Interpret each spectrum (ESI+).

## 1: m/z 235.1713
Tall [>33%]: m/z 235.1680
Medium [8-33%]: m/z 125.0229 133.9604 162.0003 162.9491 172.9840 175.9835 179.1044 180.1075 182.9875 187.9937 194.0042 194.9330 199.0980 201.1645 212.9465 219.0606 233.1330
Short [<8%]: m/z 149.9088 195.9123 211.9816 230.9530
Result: Best ion formula, uncertain: C15H23O2+. A better scan would help confirm this. Observed at 552 s.

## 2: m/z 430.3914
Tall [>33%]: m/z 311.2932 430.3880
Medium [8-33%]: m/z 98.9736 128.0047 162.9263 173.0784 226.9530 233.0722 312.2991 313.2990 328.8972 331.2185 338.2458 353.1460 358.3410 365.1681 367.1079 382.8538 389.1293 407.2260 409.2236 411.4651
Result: Best ion formula, uncertain: C25H52NO4+. A better scan would help confirm this. Observed at 629 s.

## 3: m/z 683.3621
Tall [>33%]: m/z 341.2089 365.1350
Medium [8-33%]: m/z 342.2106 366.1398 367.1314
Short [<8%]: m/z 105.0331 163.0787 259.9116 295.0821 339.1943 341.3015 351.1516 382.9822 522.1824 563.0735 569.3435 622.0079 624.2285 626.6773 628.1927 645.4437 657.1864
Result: No confident match or formula. Observed at 583 s.

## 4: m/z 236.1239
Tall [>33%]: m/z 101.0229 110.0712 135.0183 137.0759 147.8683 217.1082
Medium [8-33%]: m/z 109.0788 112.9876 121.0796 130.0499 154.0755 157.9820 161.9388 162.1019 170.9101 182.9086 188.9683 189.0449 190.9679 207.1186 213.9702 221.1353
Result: Best ion formula, uncertain: C11H15N4O2+. What was isolated is the M+1 isotope of that ion. Observed at 26 s.

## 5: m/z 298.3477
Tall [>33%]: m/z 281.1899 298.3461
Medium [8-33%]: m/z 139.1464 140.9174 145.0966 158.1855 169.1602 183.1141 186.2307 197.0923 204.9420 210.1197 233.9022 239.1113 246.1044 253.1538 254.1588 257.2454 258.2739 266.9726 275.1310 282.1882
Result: No confident match or formula. Observed at 571 s.

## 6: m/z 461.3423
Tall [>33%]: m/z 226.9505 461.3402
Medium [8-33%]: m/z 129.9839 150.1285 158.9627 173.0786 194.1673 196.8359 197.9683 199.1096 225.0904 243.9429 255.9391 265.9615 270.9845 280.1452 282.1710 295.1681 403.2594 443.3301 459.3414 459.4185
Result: Mass differences fit H2O to 443.3301. Small ions: 150.1285 C10H16N+. Observed at 836 s.

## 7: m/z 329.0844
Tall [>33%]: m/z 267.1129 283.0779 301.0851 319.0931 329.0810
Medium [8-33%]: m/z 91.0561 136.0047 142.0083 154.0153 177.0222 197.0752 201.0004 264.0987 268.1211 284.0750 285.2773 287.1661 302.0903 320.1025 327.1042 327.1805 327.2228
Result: Mass differences fit CO to 301.0851, CH2O2 to 283.0779. Observed at 226 s.

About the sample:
Source given for the study: mixed oral bacterial isolates
Mass spectrometer: maXis
Material: biofilm extract
Title: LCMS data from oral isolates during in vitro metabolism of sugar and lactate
Tags: oral bacteria
